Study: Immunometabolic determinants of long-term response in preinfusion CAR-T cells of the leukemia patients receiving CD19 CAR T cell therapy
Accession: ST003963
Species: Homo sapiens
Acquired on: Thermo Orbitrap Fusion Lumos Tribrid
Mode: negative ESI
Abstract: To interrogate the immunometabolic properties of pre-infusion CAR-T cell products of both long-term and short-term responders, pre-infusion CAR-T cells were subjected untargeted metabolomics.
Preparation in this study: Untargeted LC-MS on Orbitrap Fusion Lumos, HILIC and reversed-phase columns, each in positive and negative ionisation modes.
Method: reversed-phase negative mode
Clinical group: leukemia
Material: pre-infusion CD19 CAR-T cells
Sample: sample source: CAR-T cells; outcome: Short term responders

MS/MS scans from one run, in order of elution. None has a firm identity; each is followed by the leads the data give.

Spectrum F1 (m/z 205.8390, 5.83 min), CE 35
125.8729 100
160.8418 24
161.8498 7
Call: Reads as inorganic or metal-containing ion.

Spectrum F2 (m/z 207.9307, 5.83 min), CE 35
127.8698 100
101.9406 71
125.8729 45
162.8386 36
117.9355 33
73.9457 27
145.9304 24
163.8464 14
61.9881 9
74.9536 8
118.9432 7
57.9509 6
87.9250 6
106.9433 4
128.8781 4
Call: Reads as inorganic or metal-containing ion.

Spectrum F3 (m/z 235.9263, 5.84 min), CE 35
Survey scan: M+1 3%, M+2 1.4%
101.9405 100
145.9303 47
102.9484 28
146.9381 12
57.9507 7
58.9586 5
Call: Reads as inorganic or metal-containing ion.

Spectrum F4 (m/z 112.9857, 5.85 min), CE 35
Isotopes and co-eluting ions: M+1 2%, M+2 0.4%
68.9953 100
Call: [M-H]- of C2HF3O2, probably Trifluoroacetic acid, O=C(O)C(F)(F)F. This scan alone may not settle the call.
Annotated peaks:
  68.9953 CF3-
Structure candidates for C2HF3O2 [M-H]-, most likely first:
  77% Trifluoroacetic acid, O=C(O)C(F)(F)F
  23% not listed

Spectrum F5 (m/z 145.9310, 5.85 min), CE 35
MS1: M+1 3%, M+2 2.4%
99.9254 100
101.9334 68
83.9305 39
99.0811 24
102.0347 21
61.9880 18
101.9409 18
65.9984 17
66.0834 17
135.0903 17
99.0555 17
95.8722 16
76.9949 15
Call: Reads as inorganic or metal-containing ion.

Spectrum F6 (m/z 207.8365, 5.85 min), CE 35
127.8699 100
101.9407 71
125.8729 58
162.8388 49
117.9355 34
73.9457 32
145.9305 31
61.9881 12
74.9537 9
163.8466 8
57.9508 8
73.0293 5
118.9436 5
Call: Reads as inorganic or metal-containing ion. The spectrum may be mixed.

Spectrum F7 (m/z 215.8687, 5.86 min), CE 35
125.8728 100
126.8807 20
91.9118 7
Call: Reads as inorganic or metal-containing ion.

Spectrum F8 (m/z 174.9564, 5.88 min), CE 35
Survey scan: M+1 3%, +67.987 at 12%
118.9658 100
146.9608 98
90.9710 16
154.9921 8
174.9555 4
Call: Reads as calcium adduct ion (CaC3H3O6-).

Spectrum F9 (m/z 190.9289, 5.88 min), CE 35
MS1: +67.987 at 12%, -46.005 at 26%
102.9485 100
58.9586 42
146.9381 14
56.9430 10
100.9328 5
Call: Reads as inorganic or metal-containing ion.

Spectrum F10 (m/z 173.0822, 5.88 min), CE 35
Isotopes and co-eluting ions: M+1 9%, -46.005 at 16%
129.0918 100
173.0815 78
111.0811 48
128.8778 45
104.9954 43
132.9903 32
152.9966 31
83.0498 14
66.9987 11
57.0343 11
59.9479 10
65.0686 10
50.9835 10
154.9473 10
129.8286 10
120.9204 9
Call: Ion formula C8H13O4-; adduct and structure open.

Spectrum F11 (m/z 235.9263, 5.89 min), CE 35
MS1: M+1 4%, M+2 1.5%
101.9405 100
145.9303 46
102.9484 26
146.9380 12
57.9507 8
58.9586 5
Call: Reads as inorganic or metal-containing ion.

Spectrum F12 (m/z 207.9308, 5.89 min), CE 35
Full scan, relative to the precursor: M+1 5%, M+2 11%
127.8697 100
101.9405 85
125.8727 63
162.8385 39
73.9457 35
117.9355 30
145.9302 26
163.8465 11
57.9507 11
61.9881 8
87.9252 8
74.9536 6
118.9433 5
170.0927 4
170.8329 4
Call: Reads as inorganic or metal-containing ion.

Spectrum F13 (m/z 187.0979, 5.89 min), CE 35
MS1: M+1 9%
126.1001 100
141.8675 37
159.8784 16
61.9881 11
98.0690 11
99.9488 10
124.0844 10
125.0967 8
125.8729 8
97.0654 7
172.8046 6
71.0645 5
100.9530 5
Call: Ion formula C9H15O4-; adduct and structure open. Some main peaks are unassigned, so the spectrum may be mixed.

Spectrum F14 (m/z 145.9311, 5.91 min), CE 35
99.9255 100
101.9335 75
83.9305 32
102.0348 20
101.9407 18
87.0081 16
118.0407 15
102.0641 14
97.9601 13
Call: Reads as inorganic or metal-containing ion.

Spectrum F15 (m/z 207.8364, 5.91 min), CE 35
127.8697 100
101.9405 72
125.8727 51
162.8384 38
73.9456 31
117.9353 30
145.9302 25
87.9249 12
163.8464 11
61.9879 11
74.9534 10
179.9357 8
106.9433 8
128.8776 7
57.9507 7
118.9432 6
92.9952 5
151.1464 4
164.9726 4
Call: Reads as inorganic or metal-containing ion. The spectrum may be mixed.

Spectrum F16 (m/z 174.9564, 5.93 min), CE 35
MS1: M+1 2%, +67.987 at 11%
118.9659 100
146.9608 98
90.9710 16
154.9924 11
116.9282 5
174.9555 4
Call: Reads as calcium adduct ion (CaC3H3O6-).

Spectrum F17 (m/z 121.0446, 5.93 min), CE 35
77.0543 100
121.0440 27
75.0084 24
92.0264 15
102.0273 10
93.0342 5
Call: Neutral losses: CO2 to 77.0543.

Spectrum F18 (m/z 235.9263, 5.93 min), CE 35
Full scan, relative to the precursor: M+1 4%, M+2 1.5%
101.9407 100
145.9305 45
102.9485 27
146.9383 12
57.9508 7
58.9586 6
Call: Reads as inorganic or metal-containing ion.

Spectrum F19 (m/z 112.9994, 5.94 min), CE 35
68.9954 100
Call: Ion formula C3HN2O3-; adduct and structure open. Some main peaks are unassigned, so the spectrum may be mixed. The spectrum may be mixed.
